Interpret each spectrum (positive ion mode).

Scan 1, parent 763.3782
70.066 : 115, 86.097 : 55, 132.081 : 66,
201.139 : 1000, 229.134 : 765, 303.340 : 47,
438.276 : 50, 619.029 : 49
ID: Low-mass fragments fit 86.097 C5H12N+, 70.066 C4H8N+. Eluted at 401 s.

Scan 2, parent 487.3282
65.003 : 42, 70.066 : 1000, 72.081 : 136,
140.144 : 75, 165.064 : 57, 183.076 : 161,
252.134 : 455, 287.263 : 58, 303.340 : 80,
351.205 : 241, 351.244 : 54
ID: Low-mass fragments fit 140.144 C9H18N+, 72.081 C4H10N+, 70.066 C4H8N+. Eluted at 404 s.

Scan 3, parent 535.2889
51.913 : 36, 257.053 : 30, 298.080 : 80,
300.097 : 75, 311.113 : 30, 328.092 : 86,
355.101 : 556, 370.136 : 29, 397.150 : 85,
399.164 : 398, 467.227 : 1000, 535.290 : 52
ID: Likely Muscoride A, C=CC(C)(C)NC(C(=O)N1CCCC1c1nc(-c2nc(C(=O)OCC=C(C)C)c(C)o2)c(C)o1)C(C)C (C28H40N4O5, [M+Na]+). Likely class: Carboxylic acids and derivatives. Eluted at 496 s.
Possible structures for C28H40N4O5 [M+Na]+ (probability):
  Muscoride A, C=CC(C)(C)NC(C(=O)N1CCCC1c1nc(-c2nc(C(=O)OCC=C(C)C)c(C)o2)c(C)o1)C(C)C (0.76)
  none of these (0.24)

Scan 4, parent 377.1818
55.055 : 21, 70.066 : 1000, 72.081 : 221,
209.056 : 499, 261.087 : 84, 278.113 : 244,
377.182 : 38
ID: Low-mass fragments fit 72.081 C4H10N+, 70.066 C4H8N+. Eluted at 496 s.

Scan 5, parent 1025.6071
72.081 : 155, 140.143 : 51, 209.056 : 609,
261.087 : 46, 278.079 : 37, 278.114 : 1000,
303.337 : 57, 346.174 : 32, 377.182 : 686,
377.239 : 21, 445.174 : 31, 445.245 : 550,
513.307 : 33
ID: [2M+H]+ of C28H40N4O5; best candidate, uncertain: Muscoride A, C=CC(C)(C)NC(C(=O)N1CCCC1c1nc(-c2nc(C(=O)OCC=C(C)C)c(C)o2)c(C)o1)C(C)C. Another ion of the same compound would help confirm this. Eluted at 497 s.

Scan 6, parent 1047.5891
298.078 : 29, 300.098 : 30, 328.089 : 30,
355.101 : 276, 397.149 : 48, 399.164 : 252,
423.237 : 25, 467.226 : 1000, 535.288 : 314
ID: Likely Muscoride A, C=CC(C)(C)NC(C(=O)N1CCCC1c1nc(-c2nc(C(=O)OCC=C(C)C)c(C)o2)c(C)o1)C(C)C (C28H40N4O5, [2M+Na]+). Another ion of the same compound would help confirm this. Eluted at 497 s.

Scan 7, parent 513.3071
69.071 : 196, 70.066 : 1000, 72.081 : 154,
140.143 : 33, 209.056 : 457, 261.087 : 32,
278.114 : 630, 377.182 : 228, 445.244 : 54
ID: Likely Muscoride A, C=CC(C)(C)NC(C(=O)N1CCCC1c1nc(-c2nc(C(=O)OCC=C(C)C)c(C)o2)c(C)o1)C(C)C (C28H40N4O5, [M+H]+). Eluted at 499 s.
Possible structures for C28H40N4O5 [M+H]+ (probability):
  Muscoride A, C=CC(C)(C)NC(C(=O)N1CCCC1c1nc(-c2nc(C(=O)OCC=C(C)C)c(C)o2)c(C)o1)C(C)C (0.74)
  none of these (0.26)

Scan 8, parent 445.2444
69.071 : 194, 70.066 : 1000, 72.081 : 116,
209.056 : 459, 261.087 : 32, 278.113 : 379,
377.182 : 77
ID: [M+H]+ of C23H32N4O5; a weak lead is deprenylmuscoride A, C=CC(C)(C)NC(C(=O)N1CCCC1c1nc(-c2nc(C(=O)O)c(C)o2)c(C)o1)C(C)C or something close to it. Eluted at 499 s.
Possible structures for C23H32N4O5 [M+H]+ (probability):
  deprenylmuscoride A, C=CC(C)(C)NC(C(=O)N1CCCC1c1nc(-c2nc(C(=O)O)c(C)o2)c(C)o1)C(C)C (0.34)
  CC(C)=CCNC(C(=O)N1CCCC1c1nc(-c2nc(C(=O)O)c(C)o2)c(C)o1)C(C)C (in silico) (0.04)
  none of these (0.62)

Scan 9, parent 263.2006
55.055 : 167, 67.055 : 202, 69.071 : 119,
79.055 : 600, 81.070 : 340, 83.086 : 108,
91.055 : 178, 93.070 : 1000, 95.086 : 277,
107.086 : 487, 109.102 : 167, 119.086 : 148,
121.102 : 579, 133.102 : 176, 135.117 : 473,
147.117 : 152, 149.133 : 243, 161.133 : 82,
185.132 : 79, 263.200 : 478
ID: Main product ions: 93.070 C7H9+, 79.055 C6H7+. Tentatively the lipid FA 17:3;O (C17H28O3, [M+H-H2O]+). Eluted at 537 s.

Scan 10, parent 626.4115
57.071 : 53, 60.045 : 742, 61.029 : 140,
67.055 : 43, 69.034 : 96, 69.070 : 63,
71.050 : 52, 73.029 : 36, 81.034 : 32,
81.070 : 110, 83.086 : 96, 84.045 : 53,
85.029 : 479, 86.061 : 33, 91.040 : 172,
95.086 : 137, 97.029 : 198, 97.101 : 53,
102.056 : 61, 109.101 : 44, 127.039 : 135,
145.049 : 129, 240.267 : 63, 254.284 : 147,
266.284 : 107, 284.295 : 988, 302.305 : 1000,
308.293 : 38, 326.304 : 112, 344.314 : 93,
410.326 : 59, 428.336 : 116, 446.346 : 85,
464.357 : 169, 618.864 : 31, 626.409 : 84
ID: Fragment formulas: 284.295 C18H38NO+, 97.029 C5H5O2+, 85.029 C4H5O2+. Tentative composition C30H60NO12+. Eluted at 547 s.

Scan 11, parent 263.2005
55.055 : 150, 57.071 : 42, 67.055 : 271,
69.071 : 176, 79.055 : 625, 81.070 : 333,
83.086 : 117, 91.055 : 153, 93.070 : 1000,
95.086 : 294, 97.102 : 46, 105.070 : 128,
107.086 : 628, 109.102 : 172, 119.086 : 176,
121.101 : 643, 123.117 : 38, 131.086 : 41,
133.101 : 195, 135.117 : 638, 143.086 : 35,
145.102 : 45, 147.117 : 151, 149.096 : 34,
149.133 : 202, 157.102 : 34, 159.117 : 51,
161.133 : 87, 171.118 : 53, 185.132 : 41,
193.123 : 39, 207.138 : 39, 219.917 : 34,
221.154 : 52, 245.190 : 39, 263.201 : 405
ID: Tentatively the lipid FA 17:3;O (C17H28O3, [M+H-H2O]+). Eluted at 669 s.

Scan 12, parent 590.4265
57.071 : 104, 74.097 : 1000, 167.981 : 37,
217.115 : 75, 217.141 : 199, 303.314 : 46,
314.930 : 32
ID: Low-mass fragments fit 74.097 C4H12N+, 57.071 C4H9+. Eluted at 693 s.

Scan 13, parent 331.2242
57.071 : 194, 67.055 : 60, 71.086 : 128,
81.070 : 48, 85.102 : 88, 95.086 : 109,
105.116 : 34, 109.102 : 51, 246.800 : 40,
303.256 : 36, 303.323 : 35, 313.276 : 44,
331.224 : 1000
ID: Tentative composition C19H32NaO3+. Eluted at 720 s.

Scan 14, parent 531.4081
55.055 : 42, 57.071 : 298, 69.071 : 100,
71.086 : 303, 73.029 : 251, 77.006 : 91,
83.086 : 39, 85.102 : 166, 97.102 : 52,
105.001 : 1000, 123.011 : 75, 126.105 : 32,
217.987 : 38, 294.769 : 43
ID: Likely CCCCCCCCCCCCOC(=O)CCSCCC(=O)OCCCCCCC(O)CCCCC or a close isomer (C30H58O5S, [M+H]+). Likely class: Carboxylic acids and derivatives. Eluted at 744 s.
Possible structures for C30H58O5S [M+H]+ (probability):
  Didodecyl 3,3'-sulphinylbispropionate, CCCCCCCCCCCCOC(=O)CC[S+]([O-])CCC(=O)OCCCCCCCCCCCC (0.30)
  CCCCCCCCCCCCOC(=O)CCSCCC(=O)OCCCCCCC(O)CCCCC (0.05)
  CCCCCCCCCCCCOC(=O)CCSCC(O)C(=O)OCCCCCCCCCCCC (0.04)
  CC(C)CCCCCCCCCOC(=O)CC[S+]([O-])CCC(=O)OCCCCCCCCCC(C)C (in silico) (0.03)
  CCCCCCCCCCCCOC(=O)CCSCCC(=O)OCCCCCCCCCCCCO (in silico) (0.03)
  none of these (0.55)

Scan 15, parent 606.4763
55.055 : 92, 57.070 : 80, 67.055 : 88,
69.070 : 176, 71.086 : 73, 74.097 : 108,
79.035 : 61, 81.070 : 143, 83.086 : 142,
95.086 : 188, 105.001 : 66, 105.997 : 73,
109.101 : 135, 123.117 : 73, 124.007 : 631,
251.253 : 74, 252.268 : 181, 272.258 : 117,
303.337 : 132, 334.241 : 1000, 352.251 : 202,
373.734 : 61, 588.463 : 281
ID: Ion C33H68NO6S+, likely [M+H]+ of C33H67NO6S; structure open. Eluted at 746 s.

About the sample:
Source: Desmonostoc sp. PCC 7906
Mass spectrometer: Q Exactive HF
Preparation in this study: Supernatant SPE or methanol-water (4:1) cell pellet extraction; Kinetex C18 micro-flow column, positive ESI, data-dependent MS/MS on Q Exactive HF.
Extract: methanol-water (4:1)
Method: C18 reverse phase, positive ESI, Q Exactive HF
Material: cell pellet
Dataset: Native metabolomics cyanobacteria protease screen
